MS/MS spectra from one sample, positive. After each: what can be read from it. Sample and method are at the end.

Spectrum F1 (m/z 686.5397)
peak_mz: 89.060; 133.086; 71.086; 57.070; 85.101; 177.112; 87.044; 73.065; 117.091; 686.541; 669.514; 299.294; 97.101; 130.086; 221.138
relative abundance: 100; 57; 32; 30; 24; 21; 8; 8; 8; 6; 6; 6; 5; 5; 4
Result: [M+NH4]+ of C35H72O11; a weak lead is CCCCCCCCCCCCCCCOCCOCCOCCOCCOCCOCCOCCOCCOCCOCCO or something close to it. Class: Organooxygen compounds. Estimated probability 0.52. Eluted at 499 s.
Structure candidates for C35H72O11 [M+NH4]+, most likely first: CCCCCCCCCCCCCCCOCCOCCOCCOCCOCCOCCOCCOCCOCCOCCO (40%) | something else (60%)
Peak formulas, by exact mass: 57.070 C4H9+ | 71.086 C5H11+ | 73.065 C4H9O+ | 85.101 C6H13+ | 87.044 C4H7O2+ | 89.060 C4H9O2+ | 97.101 C7H13+ | 117.091 C6H13O2+ | 133.086 C6H13O3+ | 177.112 C8H17O4+ | 221.138 C10H21O5+ | 299.294 C19H39O2+ | 669.514 C35H73O11+ loss of NH3 | 686.541 precursor

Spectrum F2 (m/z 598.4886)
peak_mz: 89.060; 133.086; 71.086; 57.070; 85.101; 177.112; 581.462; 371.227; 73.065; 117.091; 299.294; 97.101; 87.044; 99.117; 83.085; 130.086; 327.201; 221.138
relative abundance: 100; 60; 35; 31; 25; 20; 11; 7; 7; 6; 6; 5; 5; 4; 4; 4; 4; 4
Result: [M+NH4]+ of C31H64O9; a weak lead is CCCCCCCCCCCCCCCOCCOCCOCCOCCOCCOCCOCCOCCO or something close to it. Estimated probability 0.64. Eluted at 502 s.
Structure candidates for C31H64O9 [M+NH4]+, most likely first: CCCCCCCCCCCCCCCOCCOCCOCCOCCOCCOCCOCCOCCO (64%) | something else (36%)
Peak formulas, by exact mass: 57.070 C4H9+ | 71.086 C5H11+ | 73.065 C4H9O+ | 83.085 C6H11+ | 85.101 C6H13+ | 87.044 C4H7O2+ | 97.101 C7H13+ | 99.117 C7H15+ | 117.091 C6H13O2+ | 299.294 C19H39O2+ | 327.201 C14H31O8+ | 371.227 C16H35O9+ | 581.462 C31H65O9+ loss of NH3

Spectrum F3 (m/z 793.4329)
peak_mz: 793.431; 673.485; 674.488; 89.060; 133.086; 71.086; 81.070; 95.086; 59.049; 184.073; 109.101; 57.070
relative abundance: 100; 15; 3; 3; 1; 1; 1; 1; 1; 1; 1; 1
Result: Low-mass fragments fit 133.086 C6H13O3+, 109.101 C8H13+, 95.086 C7H11+, 89.060 C4H9O2+, 81.070 C6H9+, 71.086 C5H11+, 59.049 C3H7O+, 57.070 C4H9+. Commonly read as 89.060 (polyethylene glycol unit), though other structures fit. No formula scored well. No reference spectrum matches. Eluted at 502 s.

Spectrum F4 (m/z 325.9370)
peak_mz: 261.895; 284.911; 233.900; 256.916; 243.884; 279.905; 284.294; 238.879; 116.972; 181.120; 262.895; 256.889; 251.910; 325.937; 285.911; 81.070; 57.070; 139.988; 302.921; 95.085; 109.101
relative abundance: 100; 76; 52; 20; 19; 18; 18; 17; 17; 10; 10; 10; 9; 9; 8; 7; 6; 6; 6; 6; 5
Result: Reads as inorganic or metal-containing ion. Estimated probability 0.80. Eluted at 502 s.

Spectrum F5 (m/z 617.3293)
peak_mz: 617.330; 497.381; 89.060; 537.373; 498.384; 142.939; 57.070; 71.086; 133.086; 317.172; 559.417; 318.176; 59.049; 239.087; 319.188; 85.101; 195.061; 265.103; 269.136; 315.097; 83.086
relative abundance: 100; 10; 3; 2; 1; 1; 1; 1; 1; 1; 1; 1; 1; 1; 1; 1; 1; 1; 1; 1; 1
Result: Tentative composition C30H45N6O8+. The call may need more than this one scan. Eluted at 499 s.

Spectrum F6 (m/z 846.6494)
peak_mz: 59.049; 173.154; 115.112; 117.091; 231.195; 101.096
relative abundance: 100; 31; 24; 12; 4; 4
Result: Likely formula C43H88O14 ([M+NH4]+, ion C43H92NO14+). This scan alone may not settle the call. Estimated probability 0.75. Eluted at 500 s.
Structure candidates for C43H88O14 [M+NH4]+, most likely first: CCCCCCCCCCCCOCC(C)OCC(C)OCC(C)OCC(C)OCC(C)OCCOCCOCCOCCOCCOCCOCCOCCO (in silico) (10%) | something else (90%)
Peak formulas, by exact mass: 59.049 C3H7O+ | 101.096 C6H13O+ | 115.112 C7H15O+ | 117.091 C6H13O2+ | 173.154 C10H21O2+ | 231.195 C13H27O3+

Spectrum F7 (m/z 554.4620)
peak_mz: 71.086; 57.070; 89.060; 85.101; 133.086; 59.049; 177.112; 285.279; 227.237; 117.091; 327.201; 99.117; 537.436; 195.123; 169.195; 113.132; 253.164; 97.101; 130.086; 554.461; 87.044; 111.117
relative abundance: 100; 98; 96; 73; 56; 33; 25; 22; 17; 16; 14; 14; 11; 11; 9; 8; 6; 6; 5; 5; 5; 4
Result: [M+NH4]+ of C29H60O8; a weak lead is CCCCCCCCCCCCCCCOCCOCCOCCOCCOCCOCCOCCO or something close to it. Class: Organooxygen compounds. Estimated probability 0.62. Eluted at 501 s.
Structure candidates for C29H60O8 [M+NH4]+, most likely first: CCCCCCCCCCCCCCCOCCOCCOCCOCCOCCOCCOCCO (62%) | something else (38%)
Peak formulas, by exact mass: 57.070 C4H9+ | 59.049 C3H7O+ | 71.086 C5H11+ | 85.101 C6H13+ | 87.044 C4H7O2+ | 97.101 C7H13+ | 99.117 C7H15+ | 111.117 C8H15+ | 113.132 C8H17+ | 117.091 C6H13O2+ | 169.195 C12H25+ | 195.123 C8H19O5+ | 227.237 C15H31O+ | 253.164 C11H25O6+ | 285.279 C18H37O2+ | 327.201 C14H31O8+ | 537.436 C29H61O8+ loss of NH3 | 554.461 precursor

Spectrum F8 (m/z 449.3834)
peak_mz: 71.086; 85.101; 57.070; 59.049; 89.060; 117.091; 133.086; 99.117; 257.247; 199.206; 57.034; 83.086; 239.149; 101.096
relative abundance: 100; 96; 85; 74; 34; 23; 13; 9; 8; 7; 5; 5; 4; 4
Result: Likely formula C25H52O6 ([M+H]+, ion C25H53O6+). Class: Organooxygen compounds. Estimated probability 0.95. Eluted at 501 s.
Structure candidates for C25H52O6 [M+H]+, most likely first: CCCCCCCCCCCCOCC(C)OCC(C)OCC(C)OCCOCCO (13%) | CCCCCCCCCCOCC(C)OCC(C)OCC(C)OCC(C)OCC(C)O (in silico) (6%) | CCCCCCCCCCOC(C)COC(C)COC(C)COC(C)COC(C)CO (4%) | something else (77%)
Peak formulas, by exact mass: 57.034 C3H5O+ | 57.070 C4H9+ | 59.049 C3H7O+ | 71.086 C5H11+ | 83.086 C6H11+ | 85.101 C6H13+ | 99.117 C7H15+ | 101.096 C6H13O+ | 117.091 C6H13O2+ | 199.206 C13H27O+ | 239.149 C10H23O6+ | 257.247 C16H33O2+

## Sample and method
Source given for the study: built environment
MS platform: Q Exactive
Material: metal surface swab
Setting: office building
Method: C18 positive ESI Q Exactive Plus
Surface location: garbage_can
Extract: 50% ethanol
Dataset: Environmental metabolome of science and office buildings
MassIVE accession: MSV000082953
